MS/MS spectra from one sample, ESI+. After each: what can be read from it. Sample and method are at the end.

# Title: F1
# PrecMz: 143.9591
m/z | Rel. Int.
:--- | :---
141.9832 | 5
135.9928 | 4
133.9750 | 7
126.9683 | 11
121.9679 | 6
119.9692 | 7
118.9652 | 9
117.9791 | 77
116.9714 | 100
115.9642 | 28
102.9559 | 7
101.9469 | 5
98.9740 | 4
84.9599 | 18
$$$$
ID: Reads as inorganic or metal-containing ion. tR 10.3 min.

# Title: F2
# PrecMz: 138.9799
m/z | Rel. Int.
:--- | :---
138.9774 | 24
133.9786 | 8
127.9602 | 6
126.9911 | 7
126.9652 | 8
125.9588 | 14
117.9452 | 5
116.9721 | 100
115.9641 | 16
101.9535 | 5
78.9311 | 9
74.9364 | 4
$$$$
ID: Reads as inorganic or metal-containing ion. tR 10.3 min.

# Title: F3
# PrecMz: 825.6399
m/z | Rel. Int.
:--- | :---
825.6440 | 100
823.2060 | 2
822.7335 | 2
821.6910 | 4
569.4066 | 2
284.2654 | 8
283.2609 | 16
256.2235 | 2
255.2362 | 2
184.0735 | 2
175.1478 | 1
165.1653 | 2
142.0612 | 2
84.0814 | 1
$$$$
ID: Small ions: 142.0612 C5H8N3O2+, 84.0814 C5H10N+. tR 11.8 min.

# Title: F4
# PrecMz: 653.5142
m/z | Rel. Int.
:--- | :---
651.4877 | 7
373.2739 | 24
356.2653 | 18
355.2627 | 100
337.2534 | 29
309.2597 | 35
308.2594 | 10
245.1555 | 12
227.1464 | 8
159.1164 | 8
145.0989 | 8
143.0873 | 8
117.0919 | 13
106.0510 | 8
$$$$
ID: Small ions: 159.1164 C12H15+. tR 8.5 min.

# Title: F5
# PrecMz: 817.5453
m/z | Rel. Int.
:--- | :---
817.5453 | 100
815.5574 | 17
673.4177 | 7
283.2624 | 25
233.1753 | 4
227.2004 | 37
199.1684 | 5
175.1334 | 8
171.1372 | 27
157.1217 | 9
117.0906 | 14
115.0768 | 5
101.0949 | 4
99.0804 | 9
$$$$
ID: Tentative composition C42H82KO12+. Another ion of the same compound would help confirm this. tR 7.9 min.

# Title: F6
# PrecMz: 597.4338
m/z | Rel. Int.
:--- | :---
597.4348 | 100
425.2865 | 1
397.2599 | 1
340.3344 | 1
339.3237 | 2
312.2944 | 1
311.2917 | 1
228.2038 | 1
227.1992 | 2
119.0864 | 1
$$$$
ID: Tentative composition C32H62NaO8+. A better scan would help confirm this. tR 7.8 min.

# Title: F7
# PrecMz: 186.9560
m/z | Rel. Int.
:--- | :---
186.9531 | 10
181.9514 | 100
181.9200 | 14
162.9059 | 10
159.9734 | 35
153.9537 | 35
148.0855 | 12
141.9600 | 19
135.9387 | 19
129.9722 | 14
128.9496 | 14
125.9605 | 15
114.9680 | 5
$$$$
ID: Reads as inorganic or metal-containing ion. tR 12.7 min.

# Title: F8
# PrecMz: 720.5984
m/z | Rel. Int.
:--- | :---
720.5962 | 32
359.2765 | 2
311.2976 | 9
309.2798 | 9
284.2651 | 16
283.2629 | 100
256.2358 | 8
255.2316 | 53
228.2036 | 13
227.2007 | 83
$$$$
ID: Peaks explained: 309.2798 C20H37O2+, 283.2629 C18H35O2+, 255.2316 C16H31O2+, 227.2007 C14H27O2+. Likely CCCCCCCCCCCCCCCC(=O)OCCOCCOCCOCCOCCOCCOC(=O)CCCCCCCCCCC or a close isomer (C40H78O9, [M+NH4]+). tR 9.1 min.

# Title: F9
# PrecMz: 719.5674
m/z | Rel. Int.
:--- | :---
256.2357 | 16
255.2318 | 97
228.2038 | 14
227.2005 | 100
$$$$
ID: Formula candidates: C40H79O10+ (score 0.62, explains 74%). Top candidate: [M+H]+ of C40H78O10. If C40H79O10+: fragment formulas: 255.2318 C16H31O2+, 227.2005 C14H27O2+. tR 8.5 min.

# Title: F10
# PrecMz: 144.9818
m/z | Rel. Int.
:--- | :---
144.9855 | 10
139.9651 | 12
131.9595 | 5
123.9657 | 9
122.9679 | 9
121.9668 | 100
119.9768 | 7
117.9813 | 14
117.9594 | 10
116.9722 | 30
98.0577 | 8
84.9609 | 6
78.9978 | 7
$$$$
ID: Reads as inorganic or metal-containing ion. tR 10.2 min.

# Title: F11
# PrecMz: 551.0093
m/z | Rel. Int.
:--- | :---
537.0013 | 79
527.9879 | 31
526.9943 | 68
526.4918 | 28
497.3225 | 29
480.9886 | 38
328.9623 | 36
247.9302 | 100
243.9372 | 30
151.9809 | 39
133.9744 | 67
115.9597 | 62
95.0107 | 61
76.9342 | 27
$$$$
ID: Reads as inorganic or metal-containing ion. tR 12.9 min.

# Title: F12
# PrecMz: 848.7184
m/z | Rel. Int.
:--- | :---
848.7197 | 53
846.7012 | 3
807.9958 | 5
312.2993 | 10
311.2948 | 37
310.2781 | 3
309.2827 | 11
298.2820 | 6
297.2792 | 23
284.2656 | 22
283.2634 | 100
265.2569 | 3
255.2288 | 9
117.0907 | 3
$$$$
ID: Fragment formulas: 311.2948 C20H39O2+, 297.2792 C19H37O2+, 283.2634 C18H35O2+. Tentatively CCCCCCCCCCCCCCCCCC(=O)OCCOCCOCCOCCOCCOCCOCCOC(=O)CCCCCCCCCCCCCCC or a related isomer (C48H94O10, [M+NH4]+). Class: Glycerolipids. tR 10.0 min.
Candidates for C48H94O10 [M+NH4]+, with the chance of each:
42% CCCCCCCCCCCCCCCCCC(=O)OCCOCCOCCOCCOCCOCCOCCOC(=O)CCCCCCCCCCCCCCC
58% none of these

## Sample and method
Organism: Homo sapiens
Instrument: maXis
Method: maXis QTOF LC-MS
Title: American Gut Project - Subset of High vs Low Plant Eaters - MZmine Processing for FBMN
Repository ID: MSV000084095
